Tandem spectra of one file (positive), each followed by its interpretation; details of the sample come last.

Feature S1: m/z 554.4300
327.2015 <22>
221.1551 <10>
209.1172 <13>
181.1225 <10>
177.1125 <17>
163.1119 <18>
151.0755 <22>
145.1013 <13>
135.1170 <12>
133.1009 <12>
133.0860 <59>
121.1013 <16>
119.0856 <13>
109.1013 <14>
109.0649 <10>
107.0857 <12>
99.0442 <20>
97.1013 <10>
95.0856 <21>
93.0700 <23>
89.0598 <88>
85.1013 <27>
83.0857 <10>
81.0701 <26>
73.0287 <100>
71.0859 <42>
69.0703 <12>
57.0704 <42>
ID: Low-mass fragments fit 145.1013 C11H13+, 119.0856 C9H11+, 109.1013 C8H13+, 109.0649 C7H9O+, 107.0857 C8H11+, 97.1013 C7H13+, 95.0856 C7H11+, 93.0700 C7H9+, 89.0598 C4H9O2+, 85.1013 C6H13+, 83.0857 C6H11+, 81.0701 C6H9+, 73.0287 C3H5O2+, 71.0859 C5H11+, 69.0703 C5H9+, 57.0704 C4H9+. Formula: undetermined. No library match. Retention 5.6 min.

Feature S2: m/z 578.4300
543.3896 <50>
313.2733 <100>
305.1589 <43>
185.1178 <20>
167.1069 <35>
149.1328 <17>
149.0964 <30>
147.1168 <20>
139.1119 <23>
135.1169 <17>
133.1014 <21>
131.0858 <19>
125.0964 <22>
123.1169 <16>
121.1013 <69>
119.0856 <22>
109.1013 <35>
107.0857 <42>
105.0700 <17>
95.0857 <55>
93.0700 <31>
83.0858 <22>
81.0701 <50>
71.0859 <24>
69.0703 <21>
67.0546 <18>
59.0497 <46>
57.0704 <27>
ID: Low-mass fragments fit 149.1328 C11H17+, 149.0964 C10H13O+, 139.1119 C9H15O+, 131.0858 C10H11+, 123.1169 C9H15+, 119.0856 C9H11+, 109.1013 C8H13+, 107.0857 C8H11+, 105.0700 C8H9+, 95.0857 C7H11+, 93.0700 C7H9+, 83.0858 C6H11+, 81.0701 C6H9+, 71.0859 C5H11+, 69.0703 C5H9+, 67.0546 C5H7+, 59.0497 C3H7O+, 57.0704 C4H9+. Formula: undetermined. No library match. Retention 5.7 min.

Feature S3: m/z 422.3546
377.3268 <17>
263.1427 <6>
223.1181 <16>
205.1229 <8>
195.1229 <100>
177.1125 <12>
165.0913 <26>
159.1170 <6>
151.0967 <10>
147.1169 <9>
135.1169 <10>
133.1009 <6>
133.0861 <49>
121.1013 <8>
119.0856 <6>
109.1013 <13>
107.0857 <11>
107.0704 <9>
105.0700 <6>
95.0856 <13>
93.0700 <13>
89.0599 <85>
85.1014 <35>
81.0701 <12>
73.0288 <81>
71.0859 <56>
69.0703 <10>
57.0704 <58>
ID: Low-mass fragments fit 159.1170 C12H15+, 119.0856 C9H11+, 109.1013 C8H13+, 107.0857 C8H11+, 107.0704 C4H11O3+, 105.0700 C8H9+, 95.0856 C7H11+, 93.0700 C7H9+, 89.0599 C4H9O2+, 85.1014 C6H13+, 81.0701 C6H9+, 73.0288 C3H5O2+, 71.0859 C5H11+, 69.0703 C5H9+, 57.0704 C4H9+. Formula: undetermined. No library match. Retention 5.7 min.

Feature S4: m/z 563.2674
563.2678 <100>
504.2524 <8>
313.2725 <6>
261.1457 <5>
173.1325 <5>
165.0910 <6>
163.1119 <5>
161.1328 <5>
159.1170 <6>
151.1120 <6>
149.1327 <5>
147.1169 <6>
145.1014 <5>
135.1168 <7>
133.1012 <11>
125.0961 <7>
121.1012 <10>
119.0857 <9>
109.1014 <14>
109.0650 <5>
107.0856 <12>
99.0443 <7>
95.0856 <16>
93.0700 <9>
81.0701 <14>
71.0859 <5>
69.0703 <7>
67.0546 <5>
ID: Tentative formulas, best first: C30H43O8S+ (100% of fragment height); C26H43O13+ (95% of fragment height). The first would be C30H42O8S as [M+H]+. Assuming C30H43O8S+: fragments: 313.2725 C19H37O3+, 173.1325 C13H17+, 165.0910 C10H13O2+, 163.1119 C11H15O+, 161.1328 C12H17+, 159.1170 C12H15+, 151.1120 C10H15O+, 149.1327 C11H17+, 145.1014 C11H13+, 119.0857 C9H11+, 109.1014 C8H13+, 109.0650 C7H9O+, 107.0856 C8H11+, 99.0443 C5H7O2+, 95.0856 C7H11+, 93.0700 C7H9+, 81.0701 C6H9+, 71.0859 C5H11+, 69.0703 C5H9+, 67.0546 C5H7+. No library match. Retention 5.7 min.

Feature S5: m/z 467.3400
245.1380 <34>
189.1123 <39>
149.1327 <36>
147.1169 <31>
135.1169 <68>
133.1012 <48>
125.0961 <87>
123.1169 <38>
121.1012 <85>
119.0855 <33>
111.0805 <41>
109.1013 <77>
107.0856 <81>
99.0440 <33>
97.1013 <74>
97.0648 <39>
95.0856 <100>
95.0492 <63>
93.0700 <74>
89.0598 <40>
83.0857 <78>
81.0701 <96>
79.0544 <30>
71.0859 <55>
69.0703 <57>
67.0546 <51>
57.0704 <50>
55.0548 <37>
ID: Best ion formula, uncertain: C27H47O6+. Retention 5.6 min.
Peak assignments: 55.0548 C4H7+; 57.0704 C4H9+; 67.0546 C5H7+; 69.0703 C5H9+; 71.0859 C5H11+; 79.0544 C6H7+; 81.0701 C6H9+; 83.0857 C6H11+; 93.0700 C7H9+; 95.0492 C6H7O+; 95.0856 C7H11+; 97.0648 C6H9O+; 97.1013 C7H13+; 99.0440 C5H7O2+; 107.0856 C8H11+; 109.1013 C8H13+; 111.0805 C7H11O+; 119.0855 C9H11+; 123.1169 C9H15+; 149.1327 C11H17+; 189.1123 C9H17O4+; 245.1380 C12H21O5+

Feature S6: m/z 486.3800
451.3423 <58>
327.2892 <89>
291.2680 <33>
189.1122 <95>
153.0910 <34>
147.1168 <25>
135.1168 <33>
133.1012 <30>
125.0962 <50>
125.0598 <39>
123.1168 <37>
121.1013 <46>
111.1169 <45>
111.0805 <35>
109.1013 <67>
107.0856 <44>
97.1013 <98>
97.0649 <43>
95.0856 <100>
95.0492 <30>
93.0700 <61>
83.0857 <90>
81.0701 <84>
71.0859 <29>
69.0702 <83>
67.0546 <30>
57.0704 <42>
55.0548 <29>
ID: Best ion formula, uncertain: C27H52NO6+. Retention 5.6 min.
Peak assignments: 55.0548 C4H7+; 57.0704 C4H9+; 67.0546 C5H7+; 69.0702 C5H9+; 71.0859 C5H11+; 81.0701 C6H9+; 83.0857 C6H11+; 93.0700 C7H9+; 95.0492 C6H7O+; 95.0856 C7H11+; 97.0649 C6H9O+; 97.1013 C7H13+; 107.0856 C8H11+; 109.1013 C8H13+; 111.0805 C7H11O+; 111.1169 C8H15+; 123.1168 C9H15+; 125.0598 C7H9O2+; 153.0910 C9H13O2+; 189.1122 C9H17O4+; 291.2680 C20H35O+; 327.2892 C20H39O3+; 451.3423 C27H47O5+ (loss of H2O + NH3)

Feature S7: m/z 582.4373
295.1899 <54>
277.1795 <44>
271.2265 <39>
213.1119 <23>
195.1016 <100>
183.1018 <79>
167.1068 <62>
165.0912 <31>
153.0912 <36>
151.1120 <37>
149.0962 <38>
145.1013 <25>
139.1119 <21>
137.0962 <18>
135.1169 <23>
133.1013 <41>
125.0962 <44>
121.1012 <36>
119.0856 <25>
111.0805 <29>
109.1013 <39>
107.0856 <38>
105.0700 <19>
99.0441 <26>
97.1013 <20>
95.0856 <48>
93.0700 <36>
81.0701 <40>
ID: Best ion formula, uncertain: C33H60NO7+. This ion alone may not settle the call. Retention 5.7 min.
Peak assignments: 81.0701 C6H9+; 93.0700 C7H9+; 95.0856 C7H11+; 97.1013 C7H13+; 99.0441 C5H7O2+; 105.0700 C8H9+; 107.0856 C8H11+; 109.1013 C8H13+; 111.0805 C7H11O+; 119.0856 C9H11+; 137.0962 C9H13O+; 139.1119 C9H15O+; 145.1013 C11H13+; 149.0962 C10H13O+; 151.1120 C10H15O+; 153.0912 C9H13O2+; 165.0912 C10H13O2+; 167.1068 C10H15O2+; 183.1018 C10H15O3+; 195.1016 C11H15O3+; 213.1119 C11H17O4+; 271.2265 C16H31O3+; 277.1795 C17H25O3+; 295.1899 C17H27O4+

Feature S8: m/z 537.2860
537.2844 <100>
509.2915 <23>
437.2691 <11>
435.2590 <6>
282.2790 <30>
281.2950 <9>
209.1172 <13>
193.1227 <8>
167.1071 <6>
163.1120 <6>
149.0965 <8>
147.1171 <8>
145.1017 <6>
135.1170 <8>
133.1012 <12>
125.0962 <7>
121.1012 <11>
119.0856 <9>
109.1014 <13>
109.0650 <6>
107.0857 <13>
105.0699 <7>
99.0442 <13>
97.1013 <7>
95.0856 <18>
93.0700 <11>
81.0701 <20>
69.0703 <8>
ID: Best ion formula, uncertain: C33H37N4O3+. A better scan would help confirm this. Retention 5.7 min.
Peak assignments: 69.0703 C5H9+; 81.0701 C6H9+; 93.0700 C7H9+; 95.0856 C7H11+; 97.1013 C7H13+; 99.0442 C5H7O2+; 105.0699 C8H9+; 107.0857 C8H11+; 109.0650 C7H9O+; 109.1014 C8H13+; 119.0856 C9H11+; 145.1017 C11H13+; 149.0965 C10H13O+; 163.1120 C11H15O+; 167.1071 C10H15O2+; 193.1227 C12H17O2+; 209.1172 C12H17O3+; 437.2691 C29H33N4+; 509.2915 C32H37N4O2+ (loss of CO); 537.2844 C33H37N4O3+ (precursor)

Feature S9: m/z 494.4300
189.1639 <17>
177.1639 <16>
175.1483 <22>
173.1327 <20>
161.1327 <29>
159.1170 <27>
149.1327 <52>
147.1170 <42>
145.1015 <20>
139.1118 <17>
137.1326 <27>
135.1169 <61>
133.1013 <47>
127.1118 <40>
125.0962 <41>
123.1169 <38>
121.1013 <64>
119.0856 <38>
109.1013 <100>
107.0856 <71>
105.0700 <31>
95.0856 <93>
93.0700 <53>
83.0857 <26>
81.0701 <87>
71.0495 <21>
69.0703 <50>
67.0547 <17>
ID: Low-mass fragments fit 173.1327 C13H17+, 161.1327 C12H17+, 159.1170 C12H15+, 149.1327 C11H17+, 145.1015 C11H13+, 137.1326 C10H17+, 123.1169 C9H15+, 119.0856 C9H11+, 109.1013 C8H13+, 107.0856 C8H11+, 105.0700 C8H9+, 95.0856 C7H11+, 93.0700 C7H9+, 83.0857 C6H11+, 81.0701 C6H9+, 71.0495 C4H7O+, 69.0703 C5H9+, 67.0547 C5H7+. Tentative formulas, best first: C29H56N3O3+ (100% of fragment height). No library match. Retention 5.7 min.

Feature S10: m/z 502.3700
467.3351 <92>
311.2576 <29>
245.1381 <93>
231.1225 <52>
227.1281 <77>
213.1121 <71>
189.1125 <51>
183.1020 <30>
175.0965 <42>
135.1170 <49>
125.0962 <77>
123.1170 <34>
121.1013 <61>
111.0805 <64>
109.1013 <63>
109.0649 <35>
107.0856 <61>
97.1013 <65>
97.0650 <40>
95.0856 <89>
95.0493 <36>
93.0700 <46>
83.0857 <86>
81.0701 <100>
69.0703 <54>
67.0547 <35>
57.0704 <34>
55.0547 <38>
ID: Neutral losses: H2O + NH3 to 467.3351. Low-mass fragments fit 123.1170 C9H15+, 109.1013 C8H13+, 109.0649 C7H9O+, 107.0856 C8H11+, 97.1013 C7H13+, 97.0650 C6H9O+, 95.0856 C7H11+, 95.0493 C6H7O+, 93.0700 C7H9+, 83.0857 C6H11+, 81.0701 C6H9+, 69.0703 C5H9+, 67.0547 C5H7+, 57.0704 C4H9+, 55.0547 C4H7+. Formula: undetermined. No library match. Retention 5.6 min.

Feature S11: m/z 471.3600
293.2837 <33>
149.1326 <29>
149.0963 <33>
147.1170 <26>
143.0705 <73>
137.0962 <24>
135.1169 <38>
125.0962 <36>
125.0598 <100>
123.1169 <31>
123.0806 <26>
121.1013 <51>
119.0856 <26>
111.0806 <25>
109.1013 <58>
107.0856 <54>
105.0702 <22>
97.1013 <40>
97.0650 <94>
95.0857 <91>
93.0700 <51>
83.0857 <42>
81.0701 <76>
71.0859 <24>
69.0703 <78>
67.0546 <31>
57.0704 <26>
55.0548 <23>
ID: Low-mass fragments fit 149.1326 C11H17+, 149.0963 C10H13O+, 143.0705 C7H11O3+, 137.0962 C9H13O+, 125.0598 C7H9O2+, 123.1169 C9H15+, 119.0856 C9H11+, 109.1013 C8H13+, 107.0856 C8H11+, 105.0702 C8H9+, 97.1013 C7H13+, 97.0650 C6H9O+, 95.0857 C7H11+, 93.0700 C7H9+, 83.0857 C6H11+, 81.0701 C6H9+, 71.0859 C5H11+, 69.0703 C5H9+, 67.0546 C5H7+, 57.0704 C4H9+, 55.0548 C4H7+. Tentative formulas, best first: C27H52O4P+ (100% of fragment height); C29H47N2O3+ (100% of fragment height); C26H51N2O3S+ (100% of fragment height). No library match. Retention 5.6 min.

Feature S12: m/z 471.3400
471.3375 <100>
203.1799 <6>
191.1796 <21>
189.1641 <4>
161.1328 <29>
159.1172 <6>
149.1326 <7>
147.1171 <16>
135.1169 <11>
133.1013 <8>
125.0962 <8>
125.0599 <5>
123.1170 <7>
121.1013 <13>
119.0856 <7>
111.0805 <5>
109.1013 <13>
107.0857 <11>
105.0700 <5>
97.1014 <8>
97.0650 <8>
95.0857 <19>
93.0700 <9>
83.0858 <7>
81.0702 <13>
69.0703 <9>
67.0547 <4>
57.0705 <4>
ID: Low-mass fragments fit 161.1328 C12H17+, 159.1172 C12H15+, 149.1326 C11H17+, 125.0599 C7H9O2+, 123.1170 C9H15+, 119.0856 C9H11+, 109.1013 C8H13+, 107.0857 C8H11+, 105.0700 C8H9+, 97.1014 C7H13+, 97.0650 C6H9O+, 95.0857 C7H11+, 93.0700 C7H9+, 83.0858 C6H11+, 81.0702 C6H9+, 69.0703 C5H9+, 67.0547 C5H7+, 57.0705 C4H9+. Tentative formulas, best first: C29H47N2OS+ (100% of fragment height). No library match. Retention 5.7 min.

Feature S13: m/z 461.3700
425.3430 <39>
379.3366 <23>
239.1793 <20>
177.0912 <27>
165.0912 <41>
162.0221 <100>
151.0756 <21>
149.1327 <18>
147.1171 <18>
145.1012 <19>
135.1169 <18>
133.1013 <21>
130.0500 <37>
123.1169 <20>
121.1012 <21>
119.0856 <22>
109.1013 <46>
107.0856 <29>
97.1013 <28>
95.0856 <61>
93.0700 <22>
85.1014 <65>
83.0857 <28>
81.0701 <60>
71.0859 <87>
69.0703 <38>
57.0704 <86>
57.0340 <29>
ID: Low-mass fragments fit 149.1327 C11H17+, 145.1012 C11H13+, 130.0500 C5H8NO3+, 123.1169 C9H15+, 119.0856 C9H11+, 109.1013 C8H13+, 107.0856 C8H11+, 97.1013 C7H13+, 95.0856 C7H11+, 93.0700 C7H9+, 85.1014 C6H13+, 83.0857 C6H11+, 81.0701 C6H9+, 71.0859 C5H11+, 69.0703 C5H9+, 57.0704 C4H9+, 57.0340 C3H5O+. Formula: undetermined. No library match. Retention 5.7 min.

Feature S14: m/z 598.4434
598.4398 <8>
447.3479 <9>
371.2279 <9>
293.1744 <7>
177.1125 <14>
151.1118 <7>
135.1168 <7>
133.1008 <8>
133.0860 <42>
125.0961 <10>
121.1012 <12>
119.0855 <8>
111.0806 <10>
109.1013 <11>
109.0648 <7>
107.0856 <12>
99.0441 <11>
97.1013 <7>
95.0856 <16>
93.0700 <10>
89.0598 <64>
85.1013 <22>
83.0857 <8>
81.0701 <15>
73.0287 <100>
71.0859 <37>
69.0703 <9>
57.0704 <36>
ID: Low-mass fragments fit 119.0855 C9H11+, 111.0806 C7H11O+, 109.1013 C8H13+, 107.0856 C8H11+, 97.1013 C7H13+, 95.0856 C7H11+, 93.0700 C7H9+, 89.0598 C4H9O2+, 85.1013 C6H13+, 83.0857 C6H11+, 81.0701 C6H9+, 73.0287 C3H5O2+, 71.0859 C5H11+, 69.0703 C5H9+, 57.0704 C4H9+. Formula: undetermined. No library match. Retention 5.6 min.

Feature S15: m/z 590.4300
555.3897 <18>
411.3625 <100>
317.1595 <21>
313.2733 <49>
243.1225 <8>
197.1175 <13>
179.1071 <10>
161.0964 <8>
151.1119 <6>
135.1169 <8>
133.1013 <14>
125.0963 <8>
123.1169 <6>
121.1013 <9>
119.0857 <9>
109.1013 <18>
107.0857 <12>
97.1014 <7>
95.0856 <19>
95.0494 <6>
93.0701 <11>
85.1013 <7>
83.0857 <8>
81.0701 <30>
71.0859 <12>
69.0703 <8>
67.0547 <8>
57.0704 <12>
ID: Low-mass fragments fit 151.1119 C10H15O+, 123.1169 C9H15+, 119.0857 C9H11+, 109.1013 C8H13+, 107.0857 C8H11+, 97.1014 C7H13+, 95.0856 C7H11+, 95.0494 C6H7O+, 93.0701 C7H9+, 85.1013 C6H13+, 83.0857 C6H11+, 81.0701 C6H9+, 71.0859 C5H11+, 69.0703 C5H9+, 67.0547 C5H7+, 57.0704 C4H9+. Formula: undetermined. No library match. Retention 5.7 min.

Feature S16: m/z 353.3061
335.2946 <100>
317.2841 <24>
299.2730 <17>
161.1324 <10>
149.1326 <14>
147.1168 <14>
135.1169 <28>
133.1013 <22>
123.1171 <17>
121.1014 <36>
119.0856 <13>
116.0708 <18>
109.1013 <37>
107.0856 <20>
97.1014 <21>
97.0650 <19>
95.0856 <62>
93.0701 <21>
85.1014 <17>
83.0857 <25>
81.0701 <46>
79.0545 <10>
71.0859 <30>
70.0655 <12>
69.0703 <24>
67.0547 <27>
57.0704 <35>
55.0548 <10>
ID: Neutral losses: H2O to 335.2946, 2 H2O to 317.2841. Low-mass fragments fit 149.1326 C11H17+, 123.1171 C9H15+, 119.0856 C9H11+, 116.0708 C5H10NO2+, 109.1013 C8H13+, 107.0856 C8H11+, 97.1014 C7H13+, 97.0650 C6H9O+, 95.0856 C7H11+, 93.0701 C7H9+, 85.1014 C6H13+, 83.0857 C6H11+, 81.0701 C6H9+, 79.0545 C6H7+, 71.0859 C5H11+, 70.0655 C4H8N+, 69.0703 C5H9+, 67.0547 C5H7+, 57.0704 C4H9+, 55.0548 C4H7+. Formula: undetermined. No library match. Retention 5.7 min.

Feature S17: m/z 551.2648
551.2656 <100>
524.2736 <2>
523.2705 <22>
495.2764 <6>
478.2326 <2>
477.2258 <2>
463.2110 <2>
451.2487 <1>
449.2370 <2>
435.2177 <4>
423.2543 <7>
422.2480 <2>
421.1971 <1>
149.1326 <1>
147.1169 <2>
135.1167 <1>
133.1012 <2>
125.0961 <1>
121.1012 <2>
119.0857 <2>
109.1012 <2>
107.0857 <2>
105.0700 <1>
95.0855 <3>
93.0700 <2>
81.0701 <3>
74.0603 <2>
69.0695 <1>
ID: Neutral losses: CO to 523.2705. Low-mass fragments fit 149.1326 C11H17+, 119.0857 C9H11+, 109.1012 C8H13+, 107.0857 C8H11+, 105.0700 C8H9+, 95.0855 C7H11+, 93.0700 C7H9+, 81.0701 C6H9+, 74.0603 C3H8NO+, 69.0695 C5H9+. Tentative formulas, best first: C33H35N4O4+ (88% of fragment height). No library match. Retention 5.6 min.

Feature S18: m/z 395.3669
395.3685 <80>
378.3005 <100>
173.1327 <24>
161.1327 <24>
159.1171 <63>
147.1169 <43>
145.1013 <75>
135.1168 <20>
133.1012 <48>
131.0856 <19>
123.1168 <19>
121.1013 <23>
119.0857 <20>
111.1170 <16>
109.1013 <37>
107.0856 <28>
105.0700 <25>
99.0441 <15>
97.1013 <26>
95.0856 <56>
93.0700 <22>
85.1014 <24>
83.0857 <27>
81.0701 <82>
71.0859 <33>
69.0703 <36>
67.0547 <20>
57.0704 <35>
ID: Likely formula C29H50O2 ([M+H-2H2O]+, ion C29H47+). Class: Steroids and steroid derivatives. Retention 5.7 min.
Peak assignments: 57.0704 C4H9+; 67.0547 C5H7+; 69.0703 C5H9+; 71.0859 C5H11+; 81.0701 C6H9+; 83.0857 C6H11+; 85.1014 C6H13+; 93.0700 C7H9+; 95.0856 C7H11+; 97.1013 C7H13+; 105.0700 C8H9+; 107.0856 C8H11+; 109.1013 C8H13+; 111.1170 C8H15+; 119.0857 C9H11+; 123.1168 C9H15+; 131.0856 C10H11+; 145.1013 C11H13+; 159.1171 C12H15+; 161.1327 C12H17+; 173.1327 C13H17+; 395.3685 C29H47+ (precursor)

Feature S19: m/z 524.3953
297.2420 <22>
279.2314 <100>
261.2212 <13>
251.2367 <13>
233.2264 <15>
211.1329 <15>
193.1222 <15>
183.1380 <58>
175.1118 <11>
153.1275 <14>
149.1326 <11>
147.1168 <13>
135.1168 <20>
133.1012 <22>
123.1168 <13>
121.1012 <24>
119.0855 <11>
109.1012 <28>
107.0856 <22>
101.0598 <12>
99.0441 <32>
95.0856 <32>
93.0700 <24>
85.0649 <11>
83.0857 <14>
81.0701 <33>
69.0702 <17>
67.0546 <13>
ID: Best ion formula, uncertain: C30H54NO6+. This ion alone may not settle the call. Retention 5.6 min.
Peak assignments: 67.0546 C5H7+; 69.0702 C5H9+; 81.0701 C6H9+; 83.0857 C6H11+; 85.0649 C5H9O+; 93.0700 C7H9+; 95.0856 C7H11+; 99.0441 C5H7O2+; 101.0598 C5H9O2+; 107.0856 C8H11+; 109.1012 C8H13+; 119.0855 C9H11+; 123.1168 C9H15+; 149.1326 C11H17+; 153.1275 C10H17O+; 175.1118 C12H15O+; 183.1380 C11H19O2+; 193.1222 C12H17O2+; 211.1329 C12H19O3+; 233.2264 C17H29+; 251.2367 C17H31O+; 261.2212 C18H29O+; 279.2314 C18H31O2+; 297.2420 C18H33O3+

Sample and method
Sample origin: Homo sapiens
MS platform: Q Exactive
Preparation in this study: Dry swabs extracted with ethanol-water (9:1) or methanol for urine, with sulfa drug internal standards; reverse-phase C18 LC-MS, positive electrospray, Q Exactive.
Extract: ethanol-water (9:1)
Material: feces
Clinical group: healthy
Method: C18 positive ESI, Q Exactive
Study: Amerindians UrbanizationGradient
Repository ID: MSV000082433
